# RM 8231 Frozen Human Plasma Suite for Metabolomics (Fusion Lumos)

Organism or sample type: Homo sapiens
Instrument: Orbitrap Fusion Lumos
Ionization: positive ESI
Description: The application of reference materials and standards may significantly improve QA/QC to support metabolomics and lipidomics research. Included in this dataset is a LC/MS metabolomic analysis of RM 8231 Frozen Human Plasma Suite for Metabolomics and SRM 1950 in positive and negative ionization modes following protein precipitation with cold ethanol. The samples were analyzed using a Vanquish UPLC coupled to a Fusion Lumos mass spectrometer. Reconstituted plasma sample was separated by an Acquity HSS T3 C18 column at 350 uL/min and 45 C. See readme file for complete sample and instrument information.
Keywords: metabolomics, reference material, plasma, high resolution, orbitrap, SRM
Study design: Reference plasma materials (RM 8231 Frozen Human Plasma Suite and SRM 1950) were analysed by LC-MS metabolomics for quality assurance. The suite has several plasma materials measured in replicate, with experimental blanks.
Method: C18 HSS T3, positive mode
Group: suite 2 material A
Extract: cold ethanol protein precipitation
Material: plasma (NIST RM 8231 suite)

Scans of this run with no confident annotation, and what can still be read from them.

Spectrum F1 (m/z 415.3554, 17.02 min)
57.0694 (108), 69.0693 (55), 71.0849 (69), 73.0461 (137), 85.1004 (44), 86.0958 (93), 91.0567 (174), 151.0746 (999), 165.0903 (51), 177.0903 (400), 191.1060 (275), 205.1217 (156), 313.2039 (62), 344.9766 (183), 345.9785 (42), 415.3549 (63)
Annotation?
Tentative composition C28H47O2+.
Annotated peaks: 57.0694 C4H9+; 69.0693 C5H9+; 71.0849 C5H11+; 85.1004 C6H13+; 151.0746 C9H11O2+; 165.0903 C10H13O2+; 177.0903 C11H13O2+; 191.1060 C12H15O2+; 205.1217 C13H17O2+; 415.3549 precursor
Possible structures for C28H46O2 [M+H]+ (probability): 0.08 CC(C)=CCCC(C)CCCC(C)CCCC1(C)CCc2cc(O)c(C)c(C)c2O1; 0.04 CC(=CCCC1(C)CCc2c(C)c(O)cc(C)c2O1)CCCC(C)CCCC(C)C; 0.03 CC(=CCC1=C(C)C(=O)C=C(C)C1=O)CCCC(C)CCCC(C)CCCC(C)C; 0.85 something else

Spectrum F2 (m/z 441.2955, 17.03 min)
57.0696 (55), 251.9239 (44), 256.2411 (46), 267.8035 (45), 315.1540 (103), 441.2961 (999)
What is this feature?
[M+Na]+ of C26H42O4; a weak lead is Bis(3,5,5-trimethylhexyl) phthalate, CC(CCOC(=O)c1ccccc1C(=O)OCCC(C)CC(C)(C)C)CC(C)(C)C or something close to it. Class: Benzene and substituted derivatives.
Annotated peaks: 57.0696 C4H9+; 315.1540 C17H24NaO4+; 441.2961 precursor
Possible structures for C26H42O4 [M+Na]+ (probability): 0.30 Diisononyl phthalate, CC(C)CCCCCCOC(=O)c1ccccc1C(=O)OCCCCCCC(C)C; 0.05 bis(2-ethylheptyl) benzene-1,2-dicarboxylate, CCCCCC(CC)COC(=O)c1ccccc1C(=O)OCC(CC)CCCCC; 0.05 bis(2,5-dimethylheptyl) benzene-1,2-dicarboxylate, CCC(C)CCC(C)COC(=O)c1ccccc1C(=O)OCC(C)CCC(C)CC; 0.04 Bis(3,5,5-trimethylhexyl) phthalate, CC(CCOC(=O)c1ccccc1C(=O)OCCC(C)CC(C)(C)C)CC(C)(C)C; 0.03 bis(4-methyloctyl) benzene-1,2-dicarboxylate, CCCCC(C)CCCOC(=O)c1ccccc1C(=O)OCCCC(C)CCCC; 0.53 something else

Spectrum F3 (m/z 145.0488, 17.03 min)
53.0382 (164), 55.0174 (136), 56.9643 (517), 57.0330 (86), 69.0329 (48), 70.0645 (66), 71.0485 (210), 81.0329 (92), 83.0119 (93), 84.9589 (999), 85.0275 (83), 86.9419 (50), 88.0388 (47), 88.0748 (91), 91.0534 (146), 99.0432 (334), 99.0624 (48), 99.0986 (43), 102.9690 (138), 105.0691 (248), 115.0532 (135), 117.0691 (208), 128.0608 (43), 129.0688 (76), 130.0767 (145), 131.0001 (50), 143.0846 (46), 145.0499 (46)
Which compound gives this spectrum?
Composition C6H9O4+; not identified further. Some main peaks are unassigned, so the spectrum may be mixed.
